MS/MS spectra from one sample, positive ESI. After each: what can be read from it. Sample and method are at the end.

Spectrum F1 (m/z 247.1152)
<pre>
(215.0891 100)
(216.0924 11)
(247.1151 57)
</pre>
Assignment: Losses from the precursor: CH4O to 215.0891. Ranked ion formulas (unconfirmed): C15H19OS+ 0.22. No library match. Observed at 0.7 min.

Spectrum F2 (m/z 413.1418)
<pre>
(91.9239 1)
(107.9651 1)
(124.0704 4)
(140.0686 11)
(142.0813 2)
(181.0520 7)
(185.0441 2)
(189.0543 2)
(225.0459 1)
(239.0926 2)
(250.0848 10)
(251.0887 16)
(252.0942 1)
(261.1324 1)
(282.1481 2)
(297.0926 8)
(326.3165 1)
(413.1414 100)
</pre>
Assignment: Composition C17H26NaO10+; not identified further. A better scan would help confirm this. Observed at 0.8 min.

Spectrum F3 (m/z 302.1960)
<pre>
(81.0705 6) <C6H9+>
(84.0814 3)
(102.0917 100) <C5H12NO+>
(103.0950 6)
(123.1170 26) <C9H15+>
(124.1203 3)
(128.1071 3)
(302.1960 70) <C15H28NO5+ precursor>
</pre>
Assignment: Tentatively CC1(C)CC(OC(=O)CCC(=O)O)CC(C)(C)N1CCO (C15H27NO5, [M+H]+). Observed at 0.9 min.
Ranked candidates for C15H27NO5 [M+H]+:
CC1(C)CC(OC(=O)CCC(=O)O)CC(C)(C)N1CCO 0.66
CC1(C)CC(O)CC(C)(C)N1CCOC(=O)CCC(=O)O 0.05
CCON1C(C)(C)CC(OC(=O)CCC(=O)O)CC1(C)C 0.04
CC(O)N1C(C)(C)CC(OC(=O)CCC(=O)O)CC1(C)C 0.03
other 0.22

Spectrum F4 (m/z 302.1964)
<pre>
(81.0705 6) <C6H9+>
(84.0814 3)
(102.0918 100) <C5H12NO+>
(103.0951 6)
(123.1171 26) <C9H15+>
(124.1204 3)
(128.1072 4)
(302.1961 68) <C15H28NO5+ precursor>
</pre>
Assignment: Tentatively CC1(C)CC(OC(=O)CCC(=O)O)CC(C)(C)N1CCO (C15H27NO5, [M+H]+). Observed at 0.8 min.
Ranked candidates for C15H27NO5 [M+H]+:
CC1(C)CC(OC(=O)CCC(=O)O)CC(C)(C)N1CCO 0.66
CC1(C)CC(O)CC(C)(C)N1CCOC(=O)CCC(=O)O 0.05
CCON1C(C)(C)CC(OC(=O)CCC(=O)O)CC1(C)C 0.04
CC(O)N1C(C)(C)CC(OC(=O)CCC(=O)O)CC1(C)C 0.03
other 0.22

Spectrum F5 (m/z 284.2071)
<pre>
(84.0822 4)
(89.0602 64) <C4H9O2+>
(95.0506 4)
(114.0927 3)
(116.0722 5)
(123.1186 3)
(133.0860 55)
(134.0909 4)
(151.0965 5) <C6H15O4+>
(152.0585 5)
(177.1121 8)
(195.1230 5) <C8H19O5+ (C4H11NO lost)>
(199.0075 5)
(237.0461 3)
(239.1487 100) <C10H23O6+ (C2H7N lost)>
(240.1521 15)
(240.2360 4)
(242.9987 4)
</pre>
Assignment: Tentative composition C12H30NO6+. The call may need more than this one scan. Observed at 0.7 min.

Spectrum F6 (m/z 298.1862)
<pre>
(81.0706 8) <C6H9+>
(85.0297 14)
(87.0446 100) <C4H7O2+>
(89.0602 33) <C4H9O2+>
(103.0394 47) <C4H7O3+>
(121.0863 22) <C5H13O3+>
(131.0704 48) <C6H11O3+>
(133.0861 37)
(145.0506 8) <C6H9O4+>
(147.0671 13)
(167.0723 14)
(207.1225 38) <C9H19O5+ (C3H9NO2 lost)>
(215.0027 12)
(219.1226 40) <C10H19O5+ (C2H9NO2 lost)>
(235.1179 37) <C10H19O6+ (C2H9NO lost)>
(237.1338 23) <C10H21O6+ (C2H7NO lost)>
(253.1277 81) <C10H21O7+ (C2H7N lost)>
(254.1367 12)
</pre>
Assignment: C12H28NO7+; most likely C12H24O7 as [M+NH4]+. No structure assigned. Observed at 0.7 min.

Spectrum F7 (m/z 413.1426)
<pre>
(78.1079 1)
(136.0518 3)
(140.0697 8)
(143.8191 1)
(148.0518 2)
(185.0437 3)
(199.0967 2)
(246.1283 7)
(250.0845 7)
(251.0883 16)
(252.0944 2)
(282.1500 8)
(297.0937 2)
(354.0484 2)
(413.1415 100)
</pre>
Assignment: Composition C17H26NaO10+; not identified further. A better scan would help confirm this. Observed at 0.7 min.

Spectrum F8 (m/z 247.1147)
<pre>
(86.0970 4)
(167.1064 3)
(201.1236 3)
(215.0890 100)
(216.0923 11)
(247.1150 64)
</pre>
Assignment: Losses from the precursor: CH4O to 215.0890. Ranked ion formulas (unconfirmed): C15H19OS+ 0.24. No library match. Observed at 0.8 min.

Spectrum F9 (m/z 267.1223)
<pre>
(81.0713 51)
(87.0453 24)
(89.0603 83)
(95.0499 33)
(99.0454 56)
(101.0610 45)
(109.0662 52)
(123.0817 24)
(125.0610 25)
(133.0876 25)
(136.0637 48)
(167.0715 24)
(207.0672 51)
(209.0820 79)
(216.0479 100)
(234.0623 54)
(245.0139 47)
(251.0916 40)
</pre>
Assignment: Fragments with one fitting formula: 95.0499 C6H7O+, 89.0603 C4H9O2+. Formula: undetermined. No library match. Observed at 0.8 min.

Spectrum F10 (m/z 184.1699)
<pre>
(97.0652 3)
(98.0605 5) <C5H8NO+ (C6H14 lost)>
(102.0917 100) <C5H12NO+ (C6H10 lost)>
(103.0950 6)
(109.0651 3)
(121.0650 4)
(125.0599 5)
(126.0914 4)
(139.0754 4)
(166.0859 4)
(184.1695 19) <C11H22NO+ precursor>
</pre>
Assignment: C11H22NO+; most likely C11H21NO as [M+H]+. No structure assigned. Observed at 0.7 min.

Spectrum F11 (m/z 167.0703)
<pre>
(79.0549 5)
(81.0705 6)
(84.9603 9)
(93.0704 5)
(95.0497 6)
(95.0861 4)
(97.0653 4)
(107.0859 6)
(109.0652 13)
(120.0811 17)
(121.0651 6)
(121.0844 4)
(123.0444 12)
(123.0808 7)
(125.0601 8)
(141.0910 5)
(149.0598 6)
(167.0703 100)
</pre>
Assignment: Losses from the precursor: H2O to 149.0598, C2H2O to 125.0601, CO2 to 123.0808, CH2O2 to 121.0651. Fragments with one fitting formula: 125.0601 C7H9O2+, 123.0808 C8H11O+, 123.0444 C7H7O2+, 121.0651 C8H9O+, 109.0652 C7H9O+, 107.0859 C8H11+, 97.0653 C6H9O+, 95.0861 C7H11+, 95.0497 C6H7O+, 93.0704 C7H9+, 81.0705 C6H9+, 79.0549 C6H7+. Formula: undetermined. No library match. Observed at 0.8 min.

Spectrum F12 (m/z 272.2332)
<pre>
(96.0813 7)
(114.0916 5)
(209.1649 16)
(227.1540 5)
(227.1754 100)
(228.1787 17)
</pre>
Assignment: Losses from the precursor: C2H7N to 227.1754. Ranked ion formulas (unconfirmed): C14H30N3O2+ 0.74. The first would be C14H29N3O2 as [M+H]+. If C14H30N3O2+: main product ions: 227.1754 C12H23N2O2+, 209.1649 C12H21N2O+, 114.0916 C6H12NO+, 96.0813 C6H10N+. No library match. Observed at 0.9 min.

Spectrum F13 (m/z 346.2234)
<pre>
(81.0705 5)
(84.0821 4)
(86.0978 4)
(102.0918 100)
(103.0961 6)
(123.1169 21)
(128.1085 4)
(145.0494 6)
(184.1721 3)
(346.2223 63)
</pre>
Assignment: Fragments with one fitting formula: 123.1169 C9H15+, 102.0918 C5H12NO+, 81.0705 C6H9+. Ranked ion formulas (unconfirmed): C17H32NO6+ 0.22. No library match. Observed at 0.7 min.

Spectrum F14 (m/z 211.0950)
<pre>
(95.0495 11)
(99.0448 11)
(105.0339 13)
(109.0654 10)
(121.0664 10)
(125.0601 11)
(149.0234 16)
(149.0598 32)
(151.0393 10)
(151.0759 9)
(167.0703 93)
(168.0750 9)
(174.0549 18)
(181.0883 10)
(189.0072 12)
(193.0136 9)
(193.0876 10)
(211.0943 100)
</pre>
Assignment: Tentative composition C9H16NaO4+. The call may need more than this one scan. Observed at 0.7 min.

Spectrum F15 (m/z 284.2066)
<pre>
(89.0602 58) <C4H9O2+>
(133.0860 52)
(134.0894 4)
(151.0965 5) <C6H15O4+>
(177.1119 9)
(195.1228 4)
(239.1487 100) <C10H23O6+ (C2H7N lost)>
(240.1521 14)
</pre>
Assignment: Tentatively 3,6,9,12,15-Pentaoxaheptadecan-1-ol, CCOCCOCCOCCOCCOCCO (C12H26O6, [M+NH4]+). Likely class: Organooxygen compounds. Observed at 0.9 min.
Ranked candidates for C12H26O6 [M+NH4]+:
3,6,9,12,15-Pentaoxaheptadecan-1-ol, CCOCCOCCOCCOCCOCCO 0.55
other 0.45

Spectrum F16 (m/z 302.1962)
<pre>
(81.0704 6) <C6H9+>
(84.0813 4)
(102.0917 100) <C5H12NO+>
(103.0950 6)
(123.1170 28) <C9H15+>
(124.1202 3)
(128.1071 4)
(145.0493 3)
(162.0760 5) <C6H12NO4+>
(202.1072 16) <C9H16NO4+>
(302.1959 90) <C15H28NO5+ precursor>
</pre>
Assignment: Tentatively CC1(C)CC(OC(=O)CCC(=O)O)CC(C)(C)N1CCO or a related isomer (C15H27NO5, [M+H]+). Observed at 0.7 min.
Ranked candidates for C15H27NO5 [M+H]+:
CC1(C)CC(O)CC(C)(C)N1CCOC(=O)CCC(=O)O 0.30
CC1(C)CC(OC(=O)CCC(=O)O)CC(C)(C)N1CCO 0.30
other 0.40

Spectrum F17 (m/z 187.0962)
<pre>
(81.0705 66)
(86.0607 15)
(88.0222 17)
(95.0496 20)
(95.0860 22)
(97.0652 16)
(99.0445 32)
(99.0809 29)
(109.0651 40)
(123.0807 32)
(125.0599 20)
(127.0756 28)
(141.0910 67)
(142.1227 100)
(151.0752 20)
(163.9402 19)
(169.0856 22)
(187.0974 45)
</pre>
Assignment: Losses from the precursor: H2O to 169.0856, CH2O2 to 141.0910, C2H4O2 to 127.0756, CH2O2 + H2O to 123.0807. Fragments with one fitting formula: 141.0910 C8H13O2+, 127.0756 C7H11O2+, 125.0599 C7H9O2+, 123.0807 C8H11O+, 109.0651 C7H9O+, 99.0809 C6H11O+, 99.0445 C5H7O2+, 97.0652 C6H9O+, 95.0860 C7H11+, 95.0496 C6H7O+, 81.0705 C6H9+. Formula: undetermined. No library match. Observed at 0.7 min.

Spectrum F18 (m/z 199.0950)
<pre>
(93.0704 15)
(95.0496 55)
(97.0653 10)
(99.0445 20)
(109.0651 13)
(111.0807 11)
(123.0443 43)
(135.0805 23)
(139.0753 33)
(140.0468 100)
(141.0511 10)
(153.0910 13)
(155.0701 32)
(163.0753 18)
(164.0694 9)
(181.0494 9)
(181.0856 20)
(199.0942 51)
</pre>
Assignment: Losses from the precursor: H2O to 181.0856. Fragments with one fitting formula: 135.0805 C9H11O+, 123.0443 C7H7O2+, 111.0807 C7H11O+, 109.0651 C7H9O+, 99.0445 C5H7O2+, 97.0653 C6H9O+, 95.0496 C6H7O+, 93.0704 C7H9+. Formula: undetermined. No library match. Observed at 0.8 min.

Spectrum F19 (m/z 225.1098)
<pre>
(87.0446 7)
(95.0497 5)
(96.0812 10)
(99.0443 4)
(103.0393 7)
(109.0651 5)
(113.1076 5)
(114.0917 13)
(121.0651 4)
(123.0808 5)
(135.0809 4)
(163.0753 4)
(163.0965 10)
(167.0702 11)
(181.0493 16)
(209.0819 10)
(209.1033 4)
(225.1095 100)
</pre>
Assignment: C10H18NaO4+; most likely C10H18O4 as [M+Na]+. No structure assigned. Observed at 0.7 min.

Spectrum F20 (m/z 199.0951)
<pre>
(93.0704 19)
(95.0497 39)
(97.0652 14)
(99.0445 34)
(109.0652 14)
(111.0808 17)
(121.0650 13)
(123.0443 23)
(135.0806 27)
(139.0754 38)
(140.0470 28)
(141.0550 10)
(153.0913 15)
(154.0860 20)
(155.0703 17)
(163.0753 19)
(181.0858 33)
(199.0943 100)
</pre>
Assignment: Losses from the precursor: H2O to 181.0858, 2 H2O to 163.0753. Fragments with one fitting formula: 155.0703 C8H11O3+, 141.0550 C7H9O3+, 135.0806 C9H11O+, 123.0443 C7H7O2+, 121.0650 C8H9O+, 111.0808 C7H11O+, 109.0652 C7H9O+, 99.0445 C5H7O2+, 97.0652 C6H9O+, 95.0497 C6H7O+, 93.0704 C7H9+. Formula: undetermined. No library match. Observed at 0.7 min.

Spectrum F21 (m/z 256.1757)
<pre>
(89.0603 100) <C4H9O2+ (piece *CCOCCO)>
(90.0635 5)
(123.1170 7) <C9H15+>
(133.0860 72)
(134.0894 5)
(140.0683 4)
(151.0964 6) <C6H15O4+ (piece *OCCOCCOCCO)>
(177.1122 10) <C8H17O4+ (piece *CCOCCOCCOCCO)>
(195.1228 4) <C8H19O5+ (piece *OCCOCCOCCOCCO)>
(239.1488 77) <C10H23O6+ (NH3 lost)>
(240.1519 12)
</pre>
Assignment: [M+NH4]+ of C10H22O6, probably pentaethylene glycol, OCCOCCOCCOCCOCCO. Observed at 0.8 min.
Ranked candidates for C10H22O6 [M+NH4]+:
pentaethylene glycol, OCCOCCOCCOCCOCCO 0.90
other 0.10

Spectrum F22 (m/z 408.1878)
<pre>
(89.0608 3)
(142.0818 5)
(167.0703 100) <C9H11O3+>
(168.0735 11)
(193.0857 6) <C11H13O3+>
(211.0966 17) <C11H15O4+>
(229.1070 9) <C11H17O5+>
</pre>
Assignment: Tentatively COc1cc(CC(O)CO)cc(OC)c1OC1OC(CO)C(O)C(O)C1O or a related isomer (C17H26O10, [M+NH4]+). Observed at 0.8 min.
Ranked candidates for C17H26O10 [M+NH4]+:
COc1cc(CC(O)CO)cc(OC)c1OC1OC(CO)C(O)C(O)C1O 0.53
Todatriol glucoside, COc1cc(CC(O)COC2OC(CO)C(O)C(O)C2O)cc(O)c1OC 0.10
COc1cc(CC(O)COC2OC(CO)C(O)C(O)C2O)cc(OC)c1O 0.06
other 0.31

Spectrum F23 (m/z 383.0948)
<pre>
(87.0452 1)
(97.0297 1)
(103.0386 1) <C4H7O3+>
(104.1080 1)
(140.0691 1)
(184.0758 1)
(185.0419 20) <C6H10NaO5+>
(186.0471 1)
(203.0078 1)
(203.0253 1)
(221.0421 14) <C9H10NaO5+>
(243.0196 2)
(249.1602 1)
(252.0757 4)
(261.1316 1)
(304.1256 1)
(305.1603 2)
(383.0947 100) <C15H20NaO10+ precursor>
</pre>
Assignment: C15H20NaO10+; most likely C15H20O10 as [M+Na]+. No structure assigned. A better scan would help confirm this. Observed at 0.9 min.

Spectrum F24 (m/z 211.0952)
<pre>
(95.0497 9) <C6H7O+>
(105.0339 12) <C7H5O+>
(107.0494 8) <C7H7O+>
(121.0650 8) <C8H9O+ (C3H6O3 lost)>
(123.0444 7) <C7H7O2+ (C4H8O2 lost)>
(125.0599 36) <C7H9O2+ (C4H6O2 lost)>
(135.0443 13) <C8H7O2+ (C3H8O2 lost)>
(149.0598 39) <C9H9O2+ (C2H6O2 lost)>
(151.0390 44) <C8H7O3+ (C3H8O lost)>
(152.1069 8)
(153.0547 16) <C8H9O3+ (C3H6O lost)>
(165.0546 23) <C9H9O3+ (C2H6O lost)>
(167.0703 100) <C9H11O3+ (C2H4O lost)>
(168.0742 8)
(177.0547 12) <C10H9O3+ (CH6O lost)>
(194.1178 8)
(195.0648 14) <C10H11O4+ (CH4 lost)>
(211.0940 48)
</pre>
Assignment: Tentative composition C11H15O4+. A better scan would help confirm this. Observed at 0.8 min.

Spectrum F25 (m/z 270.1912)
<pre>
(87.0446 71) <C4H7O2+>
(89.0603 51) <C4H9O2+>
(103.0394 77) <C4H7O3+>
(121.0862 20) <C5H13O3+>
(131.0704 26) <C6H11O3+>
(133.0861 47)
(147.0651 9) <C6H11O4+>
(151.0983 7)
(175.0966 100) <C8H15O4+ (C3H13NO2 lost)>
(176.1001 13)
(193.1101 10)
(207.1226 29) <C9H19O5+ (C2H9NO lost)>
(229.0189 8)
(231.0319 14)
(235.1169 17)
(239.0890 13)
(247.0271 14)
(253.1280 42)
</pre>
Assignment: C11H28NO6+; most likely C11H24O6 as [M+NH4]+. No structure assigned. Observed at 0.7 min.

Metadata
Species named by the depositors: Homo sapiens
MS platform: Q Exactive
Preparation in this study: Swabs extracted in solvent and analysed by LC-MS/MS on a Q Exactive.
Material: car surface swab
Area: passenger
Dataset: MS Group 3 through 3
